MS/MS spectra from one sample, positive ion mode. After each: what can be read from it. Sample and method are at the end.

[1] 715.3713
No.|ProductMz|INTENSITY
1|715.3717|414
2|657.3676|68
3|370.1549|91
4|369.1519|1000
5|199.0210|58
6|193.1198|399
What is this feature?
Tentative formulas, best first: C30H60NaO17+ (score 0.15, explains 97%). Eluted at 3.2 min.

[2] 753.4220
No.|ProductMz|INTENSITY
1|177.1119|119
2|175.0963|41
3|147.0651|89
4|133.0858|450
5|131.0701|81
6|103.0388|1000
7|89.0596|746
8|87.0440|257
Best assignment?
Tentative formulas, best first: C43H61O11+ (score 0.22, explains 97%); C36H65O16+ (score 0.11, explains 97%). Fragments with one fitting formula: 133.0858 C6H13O3+, 131.0701 C6H11O3+, 103.0388 C4H7O3+, 89.0596 C4H9O2+, 87.0440 C4H7O2+. Commonly read as 133.0858 (polyethylene glycol unit), 89.0596 (polyethylene glycol unit), though other structures fit. Eluted at 3.2 min.

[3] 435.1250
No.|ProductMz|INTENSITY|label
1|435.1258|1000|C19H24NaO10+ precursor
2|417.1148|102|C19H22NaO9+ loss of H2O
3|355.1151|96|C18H20NaO6+ loss of CH4O4
4|337.1030|56|
5|325.1036|39|C17H18NaO5+
6|309.1093|29|C17H18NaO4+
7|301.1041|62|C15H18NaO5+
8|259.0935|241|C13H16NaO4+
9|223.1695|32|
10|181.1221|129|C11H17O2+
11|177.1637|21|C13H21+
12|163.1117|43|C11H15O+
13|145.1011|22|C11H13+
14|137.1320|18|C10H17+
15|135.1166|40|C10H15+
16|121.1011|174|C9H13+
17|119.0102|169|C5H4NaO2+
18|95.0854|21|C7H11+
19|93.0697|19|C7H9+
20|88.0754|22|
21|81.0699|24|C6H9+
22|61.0400|36|
Identity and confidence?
Likely formula C19H24O10 ([M+Na]+, ion C19H24NaO10+). This ion alone may not settle the call. (p = 0.88). Eluted at 3.3 min.

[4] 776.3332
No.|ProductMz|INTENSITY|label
1|395.1334|273|C19H23O9+
2|219.1014|52|C13H15O3+
3|192.1098|56|
4|191.1064|1000|C12H15O2+
5|173.0959|64|C12H13O+
6|153.1273|89|C10H17O+
7|141.0180|60|C6H5O4+
8|135.1166|102|C10H15+
9|86.0964|58|
10|72.0809|62|
What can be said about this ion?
Best ion formula, uncertain: C35H54NO18+. (p = 0.60). Eluted at 3.3 min.

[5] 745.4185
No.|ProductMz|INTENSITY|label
1|745.4186|1000|C32H66NaO17+ precursor
2|574.7047|15|
3|400.2404|12|C28H32O2+•
4|195.1371|12|C12H19O2+
5|166.9042|10|
6|134.0897|16|
7|133.0862|14|C6H13O3+
8|100.8663|12|
9|90.0630|26|
10|89.0595|105|C4H9O2+
11|87.0439|14|C4H7O2+
What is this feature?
[M+Na]+ of C32H66O17; best candidate, uncertain: HO-PEG16-OH, OCCOCCOCCOCCOCCOCCOCCOCCOCCOCCOCCOCCOCCOCCOCCOCCO. Class: Organooxygen compounds. (p = 0.58). Eluted at 3.3 min.
Ranked candidates for C32H66O17 [M+Na]+: HO-PEG16-OH, OCCOCCOCCOCCOCCOCCOCCOCCOCCOCCOCCOCCOCCOCCOCCOCCO: 0.58 | CCOC(O)COCCOCCOCCOCCOCCOCCOCCOCCOCCOCCOCCOCCOCCOCCO: 0.05 | other: 0.37

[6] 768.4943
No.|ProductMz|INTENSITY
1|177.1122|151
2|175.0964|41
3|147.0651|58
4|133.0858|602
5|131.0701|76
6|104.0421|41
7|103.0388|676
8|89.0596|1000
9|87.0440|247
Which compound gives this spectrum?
Fragments with one fitting formula: 133.0858 C6H13O3+, 131.0701 C6H11O3+, 103.0388 C4H7O3+, 89.0596 C4H9O2+, 87.0440 C4H7O2+. Commonly read as 133.0858 (polyethylene glycol unit), 89.0596 (polyethylene glycol unit), though other structures fit. Eluted at 3.3 min.

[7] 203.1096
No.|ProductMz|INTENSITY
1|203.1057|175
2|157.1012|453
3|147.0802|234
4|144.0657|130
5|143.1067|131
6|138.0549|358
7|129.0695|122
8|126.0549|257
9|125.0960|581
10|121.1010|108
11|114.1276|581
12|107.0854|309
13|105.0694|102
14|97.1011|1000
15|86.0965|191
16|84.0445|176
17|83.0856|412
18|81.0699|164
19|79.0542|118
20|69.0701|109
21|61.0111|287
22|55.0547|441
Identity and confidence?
Fragments with one fitting formula: 143.1067 C8H15O2+, 125.0960 C8H13O+, 97.1011 C7H13+, 83.0856 C6H11+, 81.0699 C6H9+, 69.0701 C5H9+, 55.0547 C4H7+. Eluted at 3.3 min.

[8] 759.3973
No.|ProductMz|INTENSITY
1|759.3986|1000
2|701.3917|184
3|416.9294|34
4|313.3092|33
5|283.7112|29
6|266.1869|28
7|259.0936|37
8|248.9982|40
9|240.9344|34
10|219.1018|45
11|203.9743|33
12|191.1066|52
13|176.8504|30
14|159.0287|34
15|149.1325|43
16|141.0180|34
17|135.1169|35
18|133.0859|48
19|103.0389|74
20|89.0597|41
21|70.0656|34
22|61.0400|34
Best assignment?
Fragments with one fitting formula: 149.1325 C11H17+, 135.1169 C10H15+, 133.0859 C6H13O3+, 103.0389 C4H7O3+, 89.0597 C4H9O2+, 70.0656 C4H8N+. Commonly read as 133.0859 (polyethylene glycol unit), 89.0597 (polyethylene glycol unit), 70.0656 (proline immonium), though other structures fit. Eluted at 3.3 min.

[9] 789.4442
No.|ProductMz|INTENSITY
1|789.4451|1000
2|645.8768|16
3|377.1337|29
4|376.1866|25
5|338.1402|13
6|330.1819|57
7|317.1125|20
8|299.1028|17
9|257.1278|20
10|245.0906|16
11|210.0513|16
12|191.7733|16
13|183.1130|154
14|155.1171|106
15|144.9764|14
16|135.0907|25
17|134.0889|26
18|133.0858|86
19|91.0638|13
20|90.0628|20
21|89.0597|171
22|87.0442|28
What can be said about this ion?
The ion is C34H70NaO18+. This ion alone may not settle the call. Eluted at 3.3 min.

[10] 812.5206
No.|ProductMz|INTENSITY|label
1|447.3473|41|
2|177.1122|108|C8H17O4+
3|147.0650|93|C6H11O4+
4|133.0858|527|C6H13O3+
5|131.0701|98|C6H11O3+
6|107.0701|44|C4H11O3+
7|104.0420|55|
8|103.0753|42|C5H11O2+
9|103.0389|1000|C4H7O3+
10|89.0596|895|C4H9O2+
11|87.0440|279|C4H7O2+
12|59.0495|52|C3H7O+
Best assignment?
Best ion formula, uncertain: C36H78NO18+. The call may need more than this one scan. (p = 0.51). Eluted at 3.3 min.
Ranked candidates for C36H74O18 [M+NH4]+: COCCOCCOCCOCCOCCOCCOCCOCCOCCOCCOCCOCCOCCOCCOCCOCCOCCOC: 0.26 | other: 0.74

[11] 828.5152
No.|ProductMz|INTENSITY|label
1|177.1119|123|C8H17O4+
2|133.0858|566|C6H13O3+
3|131.0701|54|C6H11O3+
4|89.0596|1000|C4H9O2+
5|87.0440|216|C4H7O2+
What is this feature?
Likely OCCOCCOCCOCCOCCOCCOCCOCCOCCOCCOCCOCCOCCOCCOCCOCCOCCOCCO (C36H74O19, [M+NH4]+). Class: Organooxygen compounds. (p = 0.70). Eluted at 3.4 min.
Ranked candidates for C36H74O19 [M+NH4]+: OCCOCCOCCOCCOCCOCCOCCOCCOCCOCCOCCOCCOCCOCCOCCOCCOCCOCCO: 0.70 | other: 0.30

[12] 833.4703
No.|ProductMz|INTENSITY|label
1|833.4730|1000|C36H74NaO19+ precursor
2|435.1239|20|
3|384.0999|19|
4|259.0937|23|
5|197.1967|17|
6|133.0859|34|C6H13O3+
7|116.0994|15|
8|107.9991|15|
9|90.0630|32|
10|89.0596|120|C4H9O2+
11|87.0444|35|C4H7O2+
12|71.9850|13|
Annotation?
[M+Na]+ of C36H74O19; best candidate, uncertain: OCCOCCOCCOCCOCCOCCOCCOCCOCCOCCOCCOCCOCCOCCOCCOCCOCCOCCO. Class: Organooxygen compounds. This ion alone may not settle the call. (p = 0.64). Eluted at 3.4 min.

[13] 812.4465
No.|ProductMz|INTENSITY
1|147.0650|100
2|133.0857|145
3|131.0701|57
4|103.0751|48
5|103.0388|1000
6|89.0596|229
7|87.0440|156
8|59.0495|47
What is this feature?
Fragments with one fitting formula: 133.0857 C6H13O3+, 131.0701 C6H11O3+, 103.0388 C4H7O3+, 89.0596 C4H9O2+, 87.0440 C4H7O2+. Commonly read as 89.0596 (polyethylene glycol unit), though other structures fit. Eluted at 3.4 min.

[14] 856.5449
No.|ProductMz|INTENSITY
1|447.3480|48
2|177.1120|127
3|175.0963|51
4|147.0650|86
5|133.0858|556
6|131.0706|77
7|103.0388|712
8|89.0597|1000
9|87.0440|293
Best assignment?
Fragments with one fitting formula: 133.0858 C6H13O3+, 131.0706 C6H11O3+, 103.0388 C4H7O3+, 89.0597 C4H9O2+, 87.0440 C4H7O2+. Commonly read as 133.0858 (polyethylene glycol unit), 89.0597 (polyethylene glycol unit), though other structures fit. Eluted at 3.4 min.

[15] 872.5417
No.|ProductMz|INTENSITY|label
1|177.1120|118|C8H17O4+
2|133.0858|542|C6H13O3+
3|131.0701|54|C6H11O3+
4|89.0596|1000|C4H9O2+
5|87.0440|228|C4H7O2+
Identity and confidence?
Likely OCCOCCOCCOCCOCCOCCOCCOCCOCCOCCOCCOCCOCCOCCOCCOCCOCCOCCOCCO (C38H78O20, [M+NH4]+). Class: Organooxygen compounds. (p = 0.73). Eluted at 3.4 min.
Ranked candidates for C38H78O20 [M+NH4]+: OCCOCCOCCOCCOCCOCCOCCOCCOCCOCCOCCOCCOCCOCCOCCOCCOCCOCCOCCO: 0.73 | other: 0.27

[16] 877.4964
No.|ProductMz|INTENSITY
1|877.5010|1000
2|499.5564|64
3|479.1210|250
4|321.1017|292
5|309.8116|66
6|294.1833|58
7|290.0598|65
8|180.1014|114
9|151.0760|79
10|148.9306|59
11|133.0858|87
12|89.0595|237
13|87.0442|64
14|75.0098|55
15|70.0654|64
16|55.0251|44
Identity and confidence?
Fragments with one fitting formula: 151.0760 C9H11O2+, 133.0858 C6H13O3+, 89.0595 C4H9O2+, 87.0442 C4H7O2+, 70.0654 C4H8N+. Commonly read as 133.0858 (polyethylene glycol unit), 89.0595 (polyethylene glycol unit), 70.0654 (proline immonium), though other structures fit. Eluted at 3.4 min.

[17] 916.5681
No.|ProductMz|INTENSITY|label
1|177.1119|105|C8H17O4+
2|133.0858|515|C6H13O3+
3|131.0701|49|C6H11O3+
4|89.0596|1000|C4H9O2+
5|87.0440|248|C4H7O2+
Annotation?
Likely OCCOCCOCCOCCOCCOCCOCCOCCOCCOCCOCCOCCOCCOCCOCCOCCOCCOCCOCCOCCO (C40H82O21, [M+NH4]+). (p = 0.77). Eluted at 3.5 min.
Ranked candidates for C40H82O21 [M+NH4]+: OCCOCCOCCOCCOCCOCCOCCOCCOCCOCCOCCOCCOCCOCCOCCOCCOCCOCCOCCOCCO: 0.77 | other: 0.23

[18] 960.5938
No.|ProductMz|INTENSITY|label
1|278.1747|49|C16H24NO3+
2|177.1120|126|C8H17O4+
3|133.0857|532|C6H13O3+
4|131.0702|74|C6H11O3+
5|89.0596|1000|C4H9O2+
6|87.0440|271|C4H7O2+
Identity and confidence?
Likely OCCOCCOCCOCCOCCOCCOCCOCCOCCOCCOCCOCCOCCOCCOCCOCCOCCOCCOCCOCCOCCO (C42H86O22, [M+NH4]+). Class: Organooxygen compounds. (p = 0.77). Eluted at 3.6 min.
Ranked candidates for C42H86O22 [M+NH4]+: OCCOCCOCCOCCOCCOCCOCCOCCOCCOCCOCCOCCOCCOCCOCCOCCOCCOCCOCCOCCOCCO: 0.77 | other: 0.23

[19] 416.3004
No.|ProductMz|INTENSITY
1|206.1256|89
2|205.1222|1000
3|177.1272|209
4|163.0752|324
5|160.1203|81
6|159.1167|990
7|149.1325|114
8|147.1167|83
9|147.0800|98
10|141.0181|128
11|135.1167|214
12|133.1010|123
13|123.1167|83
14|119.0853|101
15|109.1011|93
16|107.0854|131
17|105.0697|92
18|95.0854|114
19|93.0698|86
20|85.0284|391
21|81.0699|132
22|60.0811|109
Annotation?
Tentative formulas, best first: C22H42NO6+ (score 0.81, explains 97%). Assuming C22H42NO6+: main product ions: 205.1222 C13H17O2+, 177.1272 C12H17O+, 163.0752 C10H11O2+, 159.1167 C12H15+, 149.1325 C11H17+, 147.1167 C11H15+, 147.0800 C10H11O+, 141.0181 C6H5O4+, 135.1167 C10H15+, 133.1010 C10H13+, 123.1167 C9H15+, 119.0853 C9H11+, 109.1011 C8H13+, 107.0854 C8H11+, 105.0697 C8H9+, 95.0854 C7H11+, 93.0698 C7H9+, 85.0284 C4H5O2+, 81.0699 C6H9+, 60.0811 C3H10N+. Eluted at 3.6 min.

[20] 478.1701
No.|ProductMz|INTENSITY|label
1|303.1945|57|
2|302.1379|251|C17H20NO4+
3|249.1846|76|
4|223.1691|75|C14H23O2+
5|202.0579|55|
6|201.0544|1000|C12H9O3+
7|175.0388|331|C10H7O3+
8|171.0438|42|C11H7O2+
9|85.0284|87|C4H5O2+
10|61.0400|52|
Which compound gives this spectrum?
Best ion formula, uncertain: C23H28NO10+. (p = 0.51). Eluted at 3.7 min.

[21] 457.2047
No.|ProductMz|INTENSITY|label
1|457.2039|135|C20H34NaO10+ precursor
2|282.1749|72|
3|281.1717|1000|C14H26NaO4+
4|222.1204|50|
5|221.1172|727|C13H17O3+
6|175.1116|666|C12H15O+
7|133.1010|93|C10H13+
8|61.0400|131|
What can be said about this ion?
Likely formula C20H34O10 ([M+Na]+, ion C20H34NaO10+). This ion alone may not settle the call. (p = 0.85). Eluted at 3.8 min.

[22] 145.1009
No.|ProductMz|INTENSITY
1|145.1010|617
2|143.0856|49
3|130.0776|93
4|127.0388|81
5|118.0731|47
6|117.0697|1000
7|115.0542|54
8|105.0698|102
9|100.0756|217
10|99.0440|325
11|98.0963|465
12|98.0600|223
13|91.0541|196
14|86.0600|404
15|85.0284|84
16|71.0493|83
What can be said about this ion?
The ion is C11H13+. Eluted at 3.8 min.

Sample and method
Organism: Homo sapiens
Instrument: Q Exactive
Study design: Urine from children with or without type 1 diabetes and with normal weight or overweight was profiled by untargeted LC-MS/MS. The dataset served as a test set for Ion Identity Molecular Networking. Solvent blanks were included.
Method: C18 RP-UHPLC, positive mode, Q Exactive
Clinical group: no diabetes, overweight
Material: urine
Data set: IIN - Seed Urine Data
